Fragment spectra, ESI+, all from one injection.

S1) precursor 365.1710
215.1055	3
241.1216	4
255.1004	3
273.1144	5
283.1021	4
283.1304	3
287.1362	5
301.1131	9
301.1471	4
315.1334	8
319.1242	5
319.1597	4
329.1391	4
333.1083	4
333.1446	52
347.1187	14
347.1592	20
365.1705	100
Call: The ion is C18H25N2O6+. A better scan would help confirm this. Estimated probability 0.96. Elutes at 3.8 min.
Assigned peaks: 365.1705 = C18H25N2O6+ precursor; 347.1592 = C18H23N2O5+; 333.1446 = C17H21N2O5+; 315.1334 = C17H19N2O4+; 287.1362 = C13H21NO6+•; 241.1216 = C16H17O2+

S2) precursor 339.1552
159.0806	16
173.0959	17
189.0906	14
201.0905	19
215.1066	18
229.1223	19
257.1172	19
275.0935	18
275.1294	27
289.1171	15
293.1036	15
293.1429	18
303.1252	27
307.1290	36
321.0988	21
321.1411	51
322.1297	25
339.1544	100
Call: Tentative composition C16H23N2O6+. Estimated probability 0.65. Elutes at 3.9 min.
Assigned peaks: 339.1544 = C16H23N2O6+ precursor; 322.1297 = C16H20NO6+; 307.1290 = C15H19N2O5+; 229.1223 = C15H17O2+; 215.1066 = C14H15O2+; 201.0905 = C13H13O2+; 189.0906 = C12H13O2+; 173.0959 = C12H13O+; 159.0806 = C11H11O+

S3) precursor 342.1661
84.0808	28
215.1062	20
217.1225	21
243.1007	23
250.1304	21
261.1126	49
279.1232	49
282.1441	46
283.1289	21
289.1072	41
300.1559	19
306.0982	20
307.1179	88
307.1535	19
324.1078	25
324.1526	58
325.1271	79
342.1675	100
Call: Tentative composition C15H24N3O6+. A better scan would help confirm this. Elutes at 4.1 min.

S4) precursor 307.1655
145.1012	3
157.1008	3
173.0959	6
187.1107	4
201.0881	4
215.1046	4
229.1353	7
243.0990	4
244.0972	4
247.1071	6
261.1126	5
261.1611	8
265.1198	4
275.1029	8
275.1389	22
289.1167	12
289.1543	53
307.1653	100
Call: Ion C16H23N2O4+, likely [M+H]+ of C16H22N2O4; structure open. Estimated probability 0.74. Elutes at 4.2 min.
Assigned peaks: 307.1653 = C16H23N2O4+ precursor; 289.1543 = C16H21N2O3+; 275.1389 = C15H19N2O3+; 261.1126 = C15H17O4+; 247.1071 = C13H15N2O3+; 244.0972 = C14H14NO3+; 201.0881 = C8H13N2O4+; 173.0959 = C12H13O+; 157.1008 = C12H13+; 145.1012 = C11H13+

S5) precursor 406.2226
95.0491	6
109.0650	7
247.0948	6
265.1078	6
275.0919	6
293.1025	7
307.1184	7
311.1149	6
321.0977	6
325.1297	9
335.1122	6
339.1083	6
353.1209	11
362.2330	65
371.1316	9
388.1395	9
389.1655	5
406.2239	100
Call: Neutral losses: CO2 to 362.2330. Small ions: 109.0650 C7H9O+, 95.0491 C6H7O+. Tentative formulas, best first: C22H32NO6+ 0.35. Elutes at 4.3 min.

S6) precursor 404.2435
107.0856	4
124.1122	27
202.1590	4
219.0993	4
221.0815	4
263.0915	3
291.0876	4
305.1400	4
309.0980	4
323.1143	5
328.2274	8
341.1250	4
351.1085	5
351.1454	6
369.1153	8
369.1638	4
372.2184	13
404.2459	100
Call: Neutral losses: CH4O to 372.2184. Small ions: 124.1122 C8H14N+, 107.0856 C8H11+. Elutes at 4.5 min.

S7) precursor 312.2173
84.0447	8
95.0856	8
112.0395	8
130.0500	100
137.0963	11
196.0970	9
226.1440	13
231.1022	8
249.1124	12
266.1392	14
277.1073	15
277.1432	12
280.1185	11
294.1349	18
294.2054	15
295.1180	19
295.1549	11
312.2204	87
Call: Small ions: 137.0963 C9H13O+, 130.0500 C5H8NO3+, 112.0395 C5H6NO2+, 95.0856 C7H11+, 84.0447 C4H6NO+. Elutes at 4.9 min.

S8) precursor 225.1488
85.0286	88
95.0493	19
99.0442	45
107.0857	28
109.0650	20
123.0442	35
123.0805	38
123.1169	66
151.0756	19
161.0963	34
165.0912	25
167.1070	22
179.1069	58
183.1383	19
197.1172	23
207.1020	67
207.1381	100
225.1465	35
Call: Ion C13H21O3+, likely [M+H]+ of C13H20O3; structure open. Estimated probability 0.89. Elutes at 5.2 min.
Assigned peaks: 225.1465 = C13H21O3+ precursor; 207.1381 = C13H19O2+; 197.1172 = C11H17O3+; 183.1383 = C11H19O2+; 179.1069 = C11H15O2+; 167.1070 = C10H15O2+; 165.0912 = C10H13O2+; 161.0963 = C11H13O+; 151.0756 = C9H11O2+; 123.1169 = C9H15+; 123.0442 = C7H7O2+; 109.0650 = C7H9O+; 107.0857 = C8H11+; 99.0442 = C5H7O2+; 95.0493 = C6H7O+; 85.0286 = C4H5O2+

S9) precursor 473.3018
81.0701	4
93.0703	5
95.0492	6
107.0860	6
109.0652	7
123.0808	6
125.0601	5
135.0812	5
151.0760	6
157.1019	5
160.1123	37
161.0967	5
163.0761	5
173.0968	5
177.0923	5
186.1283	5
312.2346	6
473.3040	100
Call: Small ions: 160.1123 C11H14N+, 125.0601 C7H9O2+, 109.0652 C7H9O+, 107.0860 C8H11+, 95.0492 C6H7O+, 93.0703 C7H9+, 81.0701 C6H9+. Elutes at 5.6 min.

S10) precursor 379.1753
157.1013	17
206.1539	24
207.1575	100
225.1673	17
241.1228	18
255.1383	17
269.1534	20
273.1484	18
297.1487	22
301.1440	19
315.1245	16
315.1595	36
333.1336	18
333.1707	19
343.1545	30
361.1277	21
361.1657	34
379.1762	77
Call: Ion C20H27O7+, likely [M+H]+ of C20H26O7; structure open. Estimated probability 0.89. Elutes at 5.7 min.
Assigned peaks: 379.1762 = C20H27O7+ precursor; 361.1657 = C20H25O6+; 343.1545 = C20H23O5+; 333.1707 = C19H25O5+; 333.1336 = C18H21O6+; 315.1595 = C19H23O4+; 301.1440 = C18H21O4+; 297.1487 = C19H21O3+; 273.1484 = C17H21O3+; 269.1534 = C18H21O2+; 255.1383 = C17H19O2+; 241.1228 = C16H17O2+; 157.1013 = C12H13+

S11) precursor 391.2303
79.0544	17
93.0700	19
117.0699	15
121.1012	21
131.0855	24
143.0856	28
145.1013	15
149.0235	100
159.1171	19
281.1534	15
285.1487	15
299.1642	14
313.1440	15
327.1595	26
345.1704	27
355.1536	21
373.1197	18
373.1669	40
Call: Small ions: 159.1171 C12H15+, 145.1013 C11H13+, 143.0856 C11H11+, 131.0855 C10H11+, 121.1012 C9H13+, 117.0699 C9H9+, 93.0700 C7H9+, 79.0544 C6H7+. Elutes at 6.0 min.

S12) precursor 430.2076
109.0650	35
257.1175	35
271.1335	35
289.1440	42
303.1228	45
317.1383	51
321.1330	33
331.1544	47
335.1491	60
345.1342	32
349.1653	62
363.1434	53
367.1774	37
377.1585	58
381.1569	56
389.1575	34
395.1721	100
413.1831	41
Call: The ion is C20H32NO9+. Estimated probability 1.00. Elutes at 6.2 min.
Assigned peaks: 377.1585 = C20H25O7+; 363.1434 = C19H23O7+; 349.1653 = C19H25O6+; 345.1342 = C19H21O6+; 335.1491 = C18H23O6+; 331.1544 = C19H23O5+; 321.1330 = C17H21O6+; 317.1383 = C18H21O5+; 303.1228 = C17H19O5+; 289.1440 = C17H21O4+; 271.1335 = C17H19O3+; 109.0650 = C7H9O+

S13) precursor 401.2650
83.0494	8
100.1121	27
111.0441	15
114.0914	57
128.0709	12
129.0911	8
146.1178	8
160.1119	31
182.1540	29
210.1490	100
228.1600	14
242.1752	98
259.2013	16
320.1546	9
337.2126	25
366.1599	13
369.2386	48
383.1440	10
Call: Neutral losses: CH4O to 369.2386. Tentative formulas, best first: C20H37N2O6+ 0.63. If right, neutral C20H36N2O6, [M+H]+. If C20H37N2O6+: main product ions: 369.2386 C19H33N2O5+, 337.2126 C18H29N2O4+, 259.2013 C13H27N2O3+, 242.1752 C13H24NO3+, 228.1600 C12H22NO3+, 210.1490 C12H20NO2+, 182.1540 C11H20NO+, 160.1119 C11H14N+, 146.1178 C7H16NO2+, 129.0911 C7H13O2+, 128.0709 C6H10NO2+, 114.0914 C6H12NO+, 111.0441 C6H7O2+, 100.1121 C6H14N+, 83.0494 C5H7O+. Elutes at 6.4 min.

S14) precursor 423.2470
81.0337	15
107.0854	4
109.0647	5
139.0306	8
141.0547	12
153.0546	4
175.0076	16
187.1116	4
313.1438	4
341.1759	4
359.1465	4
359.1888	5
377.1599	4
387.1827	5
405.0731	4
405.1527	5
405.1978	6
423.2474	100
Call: Ion C20H36N2NaO6+, likely [M+Na]+ of C20H36N2O6; structure open. Class: Fatty Acyls. Another ion of the same compound would help confirm this. Estimated probability 0.90. Elutes at 6.4 min.
Assigned peaks: 423.2474 = C20H36N2NaO6+ precursor; 187.1116 = C13H15O+; 153.0546 = C8H9O3+; 141.0547 = C7H9O3+; 109.0647 = C7H9O+; 107.0854 = C8H11+; 81.0337 = C5H5O+

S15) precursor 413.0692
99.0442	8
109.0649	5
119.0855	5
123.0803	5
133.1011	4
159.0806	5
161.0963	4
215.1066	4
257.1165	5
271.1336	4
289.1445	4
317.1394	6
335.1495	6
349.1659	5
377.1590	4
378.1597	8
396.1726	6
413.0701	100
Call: Ion C15H18NaO12+, likely [M+Na]+ of C15H18O12; structure open. Another ion of the same compound would help confirm this. Estimated probability 0.86. Elutes at 6.5 min.
Assigned peaks: 413.0701 = C15H18NaO12+ precursor; 161.0963 = C11H13O+; 159.0806 = C11H11O+; 133.1011 = C10H13+; 119.0855 = C9H11+; 109.0649 = C7H9O+; 99.0442 = C5H7O2+

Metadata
Source given for the study: environmental samples
Acquired on: Q Exactive
Material: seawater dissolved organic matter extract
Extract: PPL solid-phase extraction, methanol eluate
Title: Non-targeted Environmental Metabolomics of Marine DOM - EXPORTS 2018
